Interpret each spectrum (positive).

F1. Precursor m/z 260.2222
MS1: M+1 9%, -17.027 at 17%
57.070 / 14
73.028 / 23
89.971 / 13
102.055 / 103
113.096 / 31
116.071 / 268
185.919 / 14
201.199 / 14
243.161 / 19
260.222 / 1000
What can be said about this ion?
C14H30NO3+; most likely C14H29NO3 as [M+H]+. No structure assigned. Eluted at 14.0 min. Collision energy 30.
Peaks: 260.222 precursor; 116.071 C5H10NO2+; 113.096 C7H13O+; 102.055 C4H8NO2+; 73.028 C3H5O2+; 57.070 C4H9+

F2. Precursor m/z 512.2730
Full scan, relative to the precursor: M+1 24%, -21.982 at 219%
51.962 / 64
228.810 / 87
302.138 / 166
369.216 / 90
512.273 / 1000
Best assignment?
C26H39N3NaO6+; most likely C26H39N3O6 as [M+Na]+. No structure assigned. Likely class: Carboxylic acids and derivatives. This scan alone may not settle the call. Eluted at 14.1 min. Collision energy 30.
Peaks: 512.273 precursor; 302.138 C17H20NO4+

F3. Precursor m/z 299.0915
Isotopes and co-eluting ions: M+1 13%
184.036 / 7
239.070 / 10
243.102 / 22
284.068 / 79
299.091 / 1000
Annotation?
[M+H]+ of C17H14O5; probably Afrormosin, COc1ccc(-c2coc3cc(O)c(OC)cc3c2=O)cc1 or a near isomer. Eluted at 14.1 min. Collision energy 30.
Peaks: 299.091 precursor; 284.068 C16H12O5+•; 243.102 C15H15O3+; 239.070 C15H11O3+
Candidates for C17H14O5 [M+H]+, with the chance of each: 0.12 Retusin 7-methyl ether, COc1ccc(-c2coc3c(O)c(OC)ccc3c2=O)cc1; 0.10 Afrormosin, COc1ccc(-c2coc3cc(O)c(OC)cc3c2=O)cc1; 0.07 8-O-methylretusin, COc1ccc(-c2coc3c(OC)c(O)ccc3c2=O)cc1; 0.07 Alfalone, COc1ccc(-c2coc3cc(OC)c(O)cc3c2=O)cc1; 0.64 not listed

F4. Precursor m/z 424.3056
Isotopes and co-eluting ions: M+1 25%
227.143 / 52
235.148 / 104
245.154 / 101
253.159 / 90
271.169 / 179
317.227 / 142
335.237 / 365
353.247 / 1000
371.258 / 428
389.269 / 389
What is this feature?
Tentatively 7-Ketodeoxycholic acid, CC(CCC(=O)O)C1CCC2C3C(=O)CC4CC(O)CCC4(C)C3CC(O)C12C (C24H38O5, [M+NH4]+). Eluted at 14.2 min. Collision energy 30.
Peaks: 389.269 C24H37O4+; 371.258 C24H35O3+; 353.247 C24H33O2+; 335.237 C24H31O+; 227.143 C16H19O+
Candidates for C24H38O5 [M+NH4]+, with the chance of each: 0.66 7-Ketodeoxycholic acid, CC(CCC(=O)O)C1CCC2C3C(=O)CC4CC(O)CCC4(C)C3CC(O)C12C; 0.34 not listed

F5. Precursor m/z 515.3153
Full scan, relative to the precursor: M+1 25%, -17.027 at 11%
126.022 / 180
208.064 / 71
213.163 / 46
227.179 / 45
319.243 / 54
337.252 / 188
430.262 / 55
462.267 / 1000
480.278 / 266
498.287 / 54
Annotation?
Tentative composition C26H47N2O6S+. Eluted at 14.2 min. Collision energy 30.
Peaks: 480.278 C26H42NO5S+; 462.267 C26H40NO4S+; 430.262 C22H40NO5S+; 227.179 C17H23+; 213.163 C16H21+; 208.064 C7H14NO4S+; 126.022 C2H8NO3S+

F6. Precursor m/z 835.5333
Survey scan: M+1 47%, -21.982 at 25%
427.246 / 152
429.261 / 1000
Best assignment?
Tentatively 3-alpha-7-beta-12-keto, CC(CCC(=O)O)C1CCC2C3C(O)CC4CC(O)CCC4(C)C3CC(=O)C12C (C24H38O5, [2M+Na]+). Likely class: Steroids and steroid derivatives. Another ion of the same compound would help confirm this. Eluted at 14.2 min. Collision energy 30.
Peaks: 429.261 C24H38NaO5+; 427.246 C24H36NaO5+

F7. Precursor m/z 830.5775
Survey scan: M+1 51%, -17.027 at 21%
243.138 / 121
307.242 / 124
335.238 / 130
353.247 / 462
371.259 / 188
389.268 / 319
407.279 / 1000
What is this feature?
Tentatively 3-alpha-7-beta-12-keto, CC(CCC(=O)O)C1CCC2C3C(O)CC4CC(O)CCC4(C)C3CC(=O)C12C (C24H38O5, [2M+NH4]+). Likely class: Steroids and steroid derivatives. Another ion of the same compound would help confirm this. Eluted at 14.3 min. Collision energy 30.
Peaks: 407.279 C24H39O5+; 389.268 C24H37O4+; 371.259 C24H35O3+; 353.247 C24H33O2+; 335.238 C24H31O+; 307.242 C23H31+; 243.138 C16H19O2+

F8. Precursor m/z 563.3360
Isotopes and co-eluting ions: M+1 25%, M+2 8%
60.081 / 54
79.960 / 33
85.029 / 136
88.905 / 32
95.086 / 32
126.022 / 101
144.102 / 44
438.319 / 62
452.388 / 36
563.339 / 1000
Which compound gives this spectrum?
C27H51N2O8S+; most likely C27H50N2O8S as [M+H]+. No structure assigned. This scan alone may not settle the call. Eluted at 14.3 min. Collision energy 30.
Peaks: 563.339 precursor; 144.102 C7H14NO2+; 126.022 C2H8NO3S+; 95.086 C7H11+; 85.029 C4H5O2+; 60.081 C3H10N+
Candidates for C27H50N2O8S [M+H]+, with the chance of each: 0.15 C[N+](C)(C)CC(CC(=O)[O-])OC(=O)CCCCCCCC=CCCCCCCCC(=O)NCCS(=O)(=O)O (in silico); 0.85 not listed

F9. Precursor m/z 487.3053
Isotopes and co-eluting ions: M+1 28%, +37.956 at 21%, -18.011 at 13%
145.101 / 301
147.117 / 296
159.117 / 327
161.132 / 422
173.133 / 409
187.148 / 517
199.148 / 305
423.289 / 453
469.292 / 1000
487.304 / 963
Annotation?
Ion formula C29H43O6+; adduct and structure open. Eluted at 14.3 min. Collision energy 30.
Peaks: 487.304 precursor; 423.289 C28H39O3+; 199.148 C15H19+; 187.148 C14H19+; 173.133 C13H17+; 161.132 C12H17+; 159.117 C12H15+; 147.117 C11H15+; 145.101 C11H13+

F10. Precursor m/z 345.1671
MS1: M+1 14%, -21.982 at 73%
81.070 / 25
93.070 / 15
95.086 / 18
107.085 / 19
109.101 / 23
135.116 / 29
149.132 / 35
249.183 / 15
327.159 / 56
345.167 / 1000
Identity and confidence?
Ion formula C18H26NaO5+; adduct and structure open. Eluted at 14.3 min. Collision energy 30.
Peaks: 345.167 precursor; 149.132 C11H17+; 135.116 C10H15+; 109.101 C8H13+; 107.085 C8H11+; 95.086 C7H11+; 93.070 C7H9+; 81.070 C6H9+

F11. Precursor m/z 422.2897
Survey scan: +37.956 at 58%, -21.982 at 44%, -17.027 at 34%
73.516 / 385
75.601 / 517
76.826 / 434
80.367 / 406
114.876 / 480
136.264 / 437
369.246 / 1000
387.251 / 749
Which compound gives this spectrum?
Tentative composition C24H40NO5+. Much of the strong signal is not assigned to this ion. Eluted at 14.3 min. Collision energy 30.

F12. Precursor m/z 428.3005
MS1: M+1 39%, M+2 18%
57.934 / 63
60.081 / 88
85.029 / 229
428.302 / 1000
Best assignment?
Tentative composition C23H42NO6+. Likely class: Fatty Acyls. Eluted at 14.3 min. Collision energy 30.
Peaks: 428.302 precursor; 85.029 C4H5O2+; 60.081 C3H10N+

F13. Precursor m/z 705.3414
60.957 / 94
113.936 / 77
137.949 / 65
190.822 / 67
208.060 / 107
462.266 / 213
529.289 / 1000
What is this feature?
Candidate ion formulas, none certain: C36H53N2O10S+, score 0.26. Eluted at 14.4 min. Collision energy 30.

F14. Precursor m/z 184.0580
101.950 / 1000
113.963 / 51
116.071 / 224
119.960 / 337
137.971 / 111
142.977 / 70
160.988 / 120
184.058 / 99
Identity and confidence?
Likely inorganic or metal-containing ion. The spectrum may be mixed. Eluted at 14.4 min. Collision energy 30.

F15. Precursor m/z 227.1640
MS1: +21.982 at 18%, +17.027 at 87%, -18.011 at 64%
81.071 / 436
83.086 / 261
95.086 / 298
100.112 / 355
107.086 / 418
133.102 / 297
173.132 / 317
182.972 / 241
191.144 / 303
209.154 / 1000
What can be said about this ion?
C13H23O3+; most likely C13H22O3 as [M+H]+. No structure assigned. Eluted at 14.4 min. Collision energy 30.
Peaks: 209.154 C13H21O2+; 191.144 C13H19O+; 173.132 C13H17+; 133.102 C10H13+; 107.086 C8H11+; 95.086 C7H11+; 83.086 C6H11+; 81.071 C6H9+

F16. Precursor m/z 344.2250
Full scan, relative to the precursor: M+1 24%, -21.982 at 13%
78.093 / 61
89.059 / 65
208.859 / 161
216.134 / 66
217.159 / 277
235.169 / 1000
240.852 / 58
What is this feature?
Candidate ion formulas, none certain: C18H34NO3S+, score 0.54. Top candidate: [M+H]+ of C18H33NO3S. Under C18H34NO3S+: peaks explained: 235.169 C15H23O2+, 217.159 C15H21O+. Eluted at 14.4 min. Collision energy 30.

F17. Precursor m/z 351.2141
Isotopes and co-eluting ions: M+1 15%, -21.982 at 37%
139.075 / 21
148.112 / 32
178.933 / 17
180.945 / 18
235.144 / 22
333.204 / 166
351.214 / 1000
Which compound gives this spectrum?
C18H32NaO5+; most likely C18H32O5 as [M+Na]+. No structure assigned. Another ion of the same compound would help confirm this. Eluted at 14.5 min. Collision energy 30.
Peaks: 351.214 precursor; 333.204 C18H30NaO4+; 139.075 C8H11O2+

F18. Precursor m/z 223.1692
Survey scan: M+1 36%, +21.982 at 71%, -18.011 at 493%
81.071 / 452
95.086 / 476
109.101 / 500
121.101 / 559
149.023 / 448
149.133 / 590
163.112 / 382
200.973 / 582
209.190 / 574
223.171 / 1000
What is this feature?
C14H23O2+; most likely C14H22O2 as [M+H]+. No structure assigned. Eluted at 14.5 min. Collision energy 30.
Peaks: 223.171 precursor; 163.112 C11H15O+; 149.133 C11H17+; 121.101 C9H13+; 109.101 C8H13+; 95.086 C7H11+; 81.071 C6H9+
Candidates for C14H22O2 [M+H]+, with the chance of each: 0.36 Rishitin, C=C(C)C1CCC2=C(C1)C(C)C(O)C(O)C2; 0.10 Kobusone, CC1(C)CC2C(=O)CCC3OC3(C)CCC21; 0.06 3-ethenyl-7,9,11-trimethyl-2,4-dioxaspiro[5.5]undec-9-ene, C=CC1OCC2(CO1)C(C)C=C(C)CC2C; 0.48 not listed

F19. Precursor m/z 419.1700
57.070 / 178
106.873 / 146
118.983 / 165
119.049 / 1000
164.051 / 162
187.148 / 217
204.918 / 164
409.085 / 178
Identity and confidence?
Tentative composition C22H27O8+. Eluted at 14.5 min. Collision energy 30.
Peaks: 187.148 C14H19+; 119.049 C8H7O+; 57.070 C4H9+
Candidates for C22H26O8 [M+H]+, with the chance of each: 0.12 Cc1cccc(C(=O)Oc2ccc(CCOC3OC(CO)C(O)C(O)C3O)cc2)c1; 0.03 Cc1ccc(C(=O)Oc2ccc(CCOC3OC(CO)C(O)C(O)C3O)cc2)cc1; 0.85 not listed

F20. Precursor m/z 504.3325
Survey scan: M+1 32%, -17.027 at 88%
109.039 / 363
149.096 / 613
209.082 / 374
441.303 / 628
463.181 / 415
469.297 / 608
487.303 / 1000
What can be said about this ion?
Tentative composition C29H46NO6+. Eluted at 14.5 min. Collision energy 30.

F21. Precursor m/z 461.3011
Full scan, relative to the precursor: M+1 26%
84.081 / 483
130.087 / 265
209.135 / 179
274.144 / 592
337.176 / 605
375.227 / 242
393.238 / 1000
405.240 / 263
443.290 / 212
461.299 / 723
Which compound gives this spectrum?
C26H41N2O5+; most likely C26H40N2O5 as [M+H]+. No structure assigned. Eluted at 14.5 min. Collision energy 30.
Peaks: 461.299 precursor; 443.290 C26H39N2O4+; 405.240 C22H33N2O5+; 393.238 C21H33N2O5+; 375.227 C21H31N2O4+; 337.176 C17H25N2O5+; 274.144 C16H20NO3+; 130.087 C6H12NO2+; 84.081 C5H10N+

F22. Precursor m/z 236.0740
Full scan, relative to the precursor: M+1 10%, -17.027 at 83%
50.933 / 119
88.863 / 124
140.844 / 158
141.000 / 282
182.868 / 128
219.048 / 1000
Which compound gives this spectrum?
Tentative composition C12H14NO2S+. Eluted at 14.6 min. Collision energy 30.
Peaks: 219.048 C12H11O2S+; 141.000 C6H5O2S+

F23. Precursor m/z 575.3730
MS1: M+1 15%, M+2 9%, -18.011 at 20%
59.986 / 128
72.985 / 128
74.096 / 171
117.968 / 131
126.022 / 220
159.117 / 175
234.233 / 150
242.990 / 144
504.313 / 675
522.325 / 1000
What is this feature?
C29H55N2O7S+; most likely C29H51NO7S as [M+NH4]+. No structure assigned. Eluted at 14.6 min. Collision energy 30.
Peaks: 522.325 C29H48NO5S+; 504.313 C29H46NO4S+; 159.117 C12H15+; 126.022 C2H8NO3S+; 74.096 C4H12N+
Candidates for C29H51NO7S [M+NH4]+, with the chance of each: 0.46 CC(CCCC(C)C1CCC2C3C(O)CC4CC(O)CCC4(C)C3CC(O)C12C)C(=O)NCCS(=O)(=O)O; 0.54 not listed

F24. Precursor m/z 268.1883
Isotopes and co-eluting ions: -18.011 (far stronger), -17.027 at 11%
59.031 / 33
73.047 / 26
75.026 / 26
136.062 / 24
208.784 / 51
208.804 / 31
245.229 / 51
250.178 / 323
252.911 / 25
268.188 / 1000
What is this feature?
Neutral losses: H2O to 250.178. Small ions: 136.062 C5H6N5+. Eluted at 14.6 min. Collision energy 30.

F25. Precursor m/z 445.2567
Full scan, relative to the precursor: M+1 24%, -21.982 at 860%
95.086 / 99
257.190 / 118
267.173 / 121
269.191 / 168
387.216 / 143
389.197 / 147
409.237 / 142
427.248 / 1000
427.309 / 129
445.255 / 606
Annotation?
Ion formula C24H38NaO6+; adduct and structure open. Another ion of the same compound would help confirm this. Eluted at 14.6 min. Collision energy 30.

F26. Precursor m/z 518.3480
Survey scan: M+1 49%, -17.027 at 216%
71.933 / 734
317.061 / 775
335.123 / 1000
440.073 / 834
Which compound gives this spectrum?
Ion formula C30H48NO6+; adduct and structure open. Another ion of the same compound would help confirm this. Much of the strong signal is not assigned to this ion. Eluted at 14.6 min. Collision energy 30.

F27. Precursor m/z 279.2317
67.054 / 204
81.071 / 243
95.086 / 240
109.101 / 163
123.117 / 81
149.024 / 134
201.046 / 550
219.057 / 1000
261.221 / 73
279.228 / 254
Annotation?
Ion formula C18H31O2+; adduct and structure open. The spectrum may be mixed. Eluted at 14.7 min. Collision energy 30.

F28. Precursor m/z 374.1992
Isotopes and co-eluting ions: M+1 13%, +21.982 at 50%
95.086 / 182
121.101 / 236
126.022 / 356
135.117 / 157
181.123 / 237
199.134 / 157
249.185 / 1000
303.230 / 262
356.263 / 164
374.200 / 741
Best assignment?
Candidate ion formulas, none certain: C18H32NO5S+, score 0.20; C20H29N3O2P+, score 0.08. Small ions: 135.117 C10H15+, 121.101 C9H13+, 95.086 C7H11+. Eluted at 14.7 min. Collision energy 30.

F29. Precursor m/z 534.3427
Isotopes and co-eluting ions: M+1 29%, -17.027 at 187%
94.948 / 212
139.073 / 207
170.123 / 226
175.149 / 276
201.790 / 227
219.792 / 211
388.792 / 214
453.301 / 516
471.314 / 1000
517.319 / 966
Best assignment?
Ion formula C30H48NO7+; adduct and structure open. Another ion of the same compound would help confirm this. Eluted at 14.7 min. Collision energy 30.

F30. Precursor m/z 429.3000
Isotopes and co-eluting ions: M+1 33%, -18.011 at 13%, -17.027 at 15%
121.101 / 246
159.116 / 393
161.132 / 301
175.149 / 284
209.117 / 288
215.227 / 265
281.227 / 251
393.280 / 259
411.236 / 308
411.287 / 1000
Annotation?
Ion formula C27H41O4+; adduct and structure open. Eluted at 14.7 min. Collision energy 30.
Peaks: 393.280 C27H37O2+; 281.227 C21H29+; 209.117 C12H17O3+; 175.149 C13H19+; 161.132 C12H17+; 159.116 C12H15+; 121.101 C9H13+

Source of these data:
MS platform: Thermo Q Exactive Orbitrap
Sample: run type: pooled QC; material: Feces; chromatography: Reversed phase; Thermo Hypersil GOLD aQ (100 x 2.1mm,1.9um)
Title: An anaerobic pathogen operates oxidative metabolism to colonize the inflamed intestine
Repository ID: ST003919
